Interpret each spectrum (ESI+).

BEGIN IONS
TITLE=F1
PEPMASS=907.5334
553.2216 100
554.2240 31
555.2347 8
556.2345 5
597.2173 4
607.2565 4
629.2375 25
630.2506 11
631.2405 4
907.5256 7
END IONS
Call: Ion formula probably C55H72N4NaO6+. Estimated probability 0.51. Eluted at 690 s.
Peak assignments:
555.2347 C33H32N4NaO3+
907.5256 C55H72N4NaO6+ precursor
Structure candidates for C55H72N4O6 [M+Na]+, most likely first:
12% Pheophytin-b, C=Cc1c(C)c2cc3nc(c4c5[nH]c(cc6nc(cc1[nH]2)C(C=O)=C6CC)c(C)c5C(=O)C4C(=O)OC)C(CCC(=O)OCC=C(C)CCCC(C)CCCC(C)CCCC(C)C)C3C
88% not listed

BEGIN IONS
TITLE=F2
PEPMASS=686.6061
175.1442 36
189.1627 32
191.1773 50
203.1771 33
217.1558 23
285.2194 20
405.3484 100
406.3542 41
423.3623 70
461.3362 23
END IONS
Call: The ion is C44H80NO4+. A better scan would help confirm this. Much of the strong signal is not assigned to this ion. Eluted at 709 s.

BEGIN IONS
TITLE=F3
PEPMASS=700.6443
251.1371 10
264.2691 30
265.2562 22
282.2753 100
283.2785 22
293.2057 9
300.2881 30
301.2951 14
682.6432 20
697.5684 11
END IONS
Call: The ion is C42H86NO6+. Much of the strong signal is not assigned to this ion. Eluted at 696 s.

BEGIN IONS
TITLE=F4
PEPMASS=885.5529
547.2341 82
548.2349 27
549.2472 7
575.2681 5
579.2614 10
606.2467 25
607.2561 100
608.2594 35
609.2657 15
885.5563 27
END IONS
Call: Ion C55H73N4O6+, likely [M+H]+ of C55H72N4O6; structure open. Likely class: Tetrapyrroles and derivatives. Estimated probability 0.90. Eluted at 688 s.
Peak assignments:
547.2341 C33H31N4O4+
549.2472 C33H33N4O4+
579.2614 C34H35N4O5+
606.2467 C35H34N4O6+•
607.2561 C35H35N4O6+
885.5563 C55H73N4O6+ precursor
Structure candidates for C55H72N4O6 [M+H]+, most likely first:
30% C=CC1=C(C)C2=NC1=CC1=NC(=C(CC)C1=CO)C=c1[nH]c3c(c1C)C(=O)C(C(=O)OC)C=3C1=NC(=C2)C(C)C1CCC(=O)OCC=C(C)CCCC(C)CCCC(C)CCCC(C)C
7% C=CC1=C(C)C2=NC1=CC1=NC(=CC3=NC4=C(C5=NC(=C2)C(C)C5CCC(=O)OCC=C(C)CCCC(C)CCCC(C)CCCC(C)C)C(O)(C(=O)OC)C(=O)C4=C3C)C(CC)=C1C
4% C=CC1=C2C=C3N=C(C=c4[nH]c5c(c4C)C(=O)C(C(=O)OC)C=5C4=NC(=CC(=N2)C1=CO)C(C)C4CCC(=O)OCC=C(C)CCCC(C)CCCC(C)CCCC(C)C)C(CC)=C3C
59% not listed

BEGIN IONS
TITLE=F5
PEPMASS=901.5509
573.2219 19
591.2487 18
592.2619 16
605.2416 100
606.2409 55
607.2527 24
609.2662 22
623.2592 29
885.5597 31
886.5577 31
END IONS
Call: Ion formula probably C55H73N4O7+. A better scan would help confirm this. Eluted at 673 s.

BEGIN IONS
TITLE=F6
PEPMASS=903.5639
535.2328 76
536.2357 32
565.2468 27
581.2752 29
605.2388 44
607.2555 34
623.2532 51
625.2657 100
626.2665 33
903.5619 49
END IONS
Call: Ion formula probably C55H75N4O7+. Estimated probability 0.60. Eluted at 729 s.
Peak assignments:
535.2328 C32H31N4O4+
565.2468 C33H33N4O5+
581.2752 C34H37N4O5+
605.2388 C35H33N4O6+
607.2555 C35H35N4O6+
625.2657 C35H37N4O7+
903.5619 C55H75N4O7+ precursor
Structure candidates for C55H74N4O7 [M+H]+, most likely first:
7% C=Cc1c(C)c2cc3nc(c4c5nc(cc6[nH]c(cc1[nH]2)c(C)c6CC)C(C)=C5C(=O)OC4(O)C(=O)OC)C(CCC(=O)OCC=C(C)CCCC(C)CCCC(C)CCCC(C)C)C3C
5% CCC1=C(C)C2=NC1=CC1=C(C)C3=C(O)C(O)(C(=O)OC)C(=C4NC(=CC5=NC(=C2)C(C(C)=O)=C5C)C(C)C4CCC(=O)OCC=C(C)CCCC(C)CCCC(C)CCCC(C)C)C3=N1
88% not listed

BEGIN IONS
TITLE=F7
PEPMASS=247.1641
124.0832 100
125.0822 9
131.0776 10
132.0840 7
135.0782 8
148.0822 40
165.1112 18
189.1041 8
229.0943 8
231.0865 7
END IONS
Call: Ion formula probably C11H23N2O4+. A better scan would help confirm this. Eluted at 732 s.

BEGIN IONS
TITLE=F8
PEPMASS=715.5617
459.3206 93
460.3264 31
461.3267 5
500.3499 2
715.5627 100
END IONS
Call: Ion formula probably C46H76NaO4+. Another ion of the same compound would help confirm this. Estimated probability 0.79. Eluted at 719 s.
Peak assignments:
459.3206 C30H44NaO2+
715.5627 C46H76NaO4+ precursor

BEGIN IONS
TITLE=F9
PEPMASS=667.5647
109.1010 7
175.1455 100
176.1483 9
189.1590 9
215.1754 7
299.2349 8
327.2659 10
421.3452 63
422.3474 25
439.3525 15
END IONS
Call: Ion formula probably C44H75O4+. Much of the strong signal is not assigned to this ion. Eluted at 711 s.

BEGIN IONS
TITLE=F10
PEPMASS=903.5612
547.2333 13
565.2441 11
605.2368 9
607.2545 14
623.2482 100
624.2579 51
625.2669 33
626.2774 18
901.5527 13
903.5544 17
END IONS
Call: Ion formula probably C55H75N4O7+. Likely class: Tetrapyrroles and derivatives. Estimated probability 0.74. Eluted at 695 s.
Peak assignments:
547.2333 C33H31N4O4+
565.2441 C33H33N4O5+
605.2368 C35H33N4O6+
607.2545 C35H35N4O6+
623.2482 C35H35N4O7+
624.2579 C35H36N4O7+•
625.2669 C35H37N4O7+
Structure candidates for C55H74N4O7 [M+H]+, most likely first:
5% CCC1=C(C)C2=NC1=CC1=C(C)C3=C(O)C(O)(C(=O)OC)C(=C4NC(=CC5=NC(=C2)C(C(C)=O)=C5C)C(C)C4CCC(=O)OCC=C(C)CCCC(C)CCCC(C)CCCC(C)C)C3=N1
5% C=Cc1c(C)c2cc3nc(c4c5nc(cc6[nH]c(cc1[nH]2)c(C)c6CC)C(C)=C5C(=O)OC4(O)C(=O)OC)C(CCC(=O)OCC=C(C)CCCC(C)CCCC(C)CCCC(C)C)C3C
90% not listed

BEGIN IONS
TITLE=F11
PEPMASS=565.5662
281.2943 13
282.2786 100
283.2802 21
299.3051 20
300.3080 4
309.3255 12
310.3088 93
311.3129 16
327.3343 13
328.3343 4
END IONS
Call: [M+H]+ of C36H72N2O2; probably N-[2-(hexadecanoylamino)ethyl]octadecanamide, CCCCCCCCCCCCCCCCCC(=O)NCCNC(=O)CCCCCCCCCCCCCCC or a near isomer. Estimated probability 0.73. Eluted at 690 s.
Peak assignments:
281.2943 C18H37N2+
282.2786 C18H36NO+
299.3051 C18H39N2O+
309.3255 C20H41N2+
310.3088 C20H40NO+
Structure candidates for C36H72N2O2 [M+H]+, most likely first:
73% N-[2-(hexadecanoylamino)ethyl]octadecanamide, CCCCCCCCCCCCCCCCCC(=O)NCCNC(=O)CCCCCCCCCCCCCCC
27% not listed

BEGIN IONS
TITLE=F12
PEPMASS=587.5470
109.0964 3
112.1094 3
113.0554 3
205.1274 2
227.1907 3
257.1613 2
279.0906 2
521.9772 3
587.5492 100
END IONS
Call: The ion is C36H72N2NaO2+. Another ion of the same compound would help confirm this. Eluted at 687 s.

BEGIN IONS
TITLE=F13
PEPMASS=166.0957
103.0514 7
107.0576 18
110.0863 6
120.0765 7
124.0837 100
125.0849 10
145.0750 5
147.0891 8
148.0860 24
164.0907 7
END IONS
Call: Precursor loses H2O to 148.0860. Low-mass fragments fit 148.0860 C8H10N3+. Eluted at 733 s.

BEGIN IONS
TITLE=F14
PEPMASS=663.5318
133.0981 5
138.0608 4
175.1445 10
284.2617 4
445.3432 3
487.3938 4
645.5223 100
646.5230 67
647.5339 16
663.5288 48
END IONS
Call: Reads as inorganic or metal-containing ion. A better scan would help confirm this. Estimated probability 0.78. Eluted at 709 s.

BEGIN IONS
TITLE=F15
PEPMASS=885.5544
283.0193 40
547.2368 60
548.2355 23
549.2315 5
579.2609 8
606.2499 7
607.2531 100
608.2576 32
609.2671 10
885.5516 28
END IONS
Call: Ion formula probably C55H73N4O6+. Estimated probability 0.58. Eluted at 732 s.
Peak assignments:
547.2368 C35H33NO5+•
579.2609 C34H35N4O5+
607.2531 C35H35N4O6+
609.2671 C35H37N4O6+
885.5516 C55H73N4O6+ precursor
Structure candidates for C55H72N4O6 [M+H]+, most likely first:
30% Pheophytin-b, C=Cc1c(C)c2cc3nc(c4c5[nH]c(cc6nc(cc1[nH]2)C(C=O)=C6CC)c(C)c5C(=O)C4C(=O)OC)C(CCC(=O)OCC=C(C)CCCC(C)CCCC(C)CCCC(C)C)C3C
70% not listed

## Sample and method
Species: Atta texana
MS platform: maXis
Method: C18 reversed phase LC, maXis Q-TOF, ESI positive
Extract: dichloromethane-methanol (2:1)
Material: fungus garden
Setting: fungus garden layer D
Study: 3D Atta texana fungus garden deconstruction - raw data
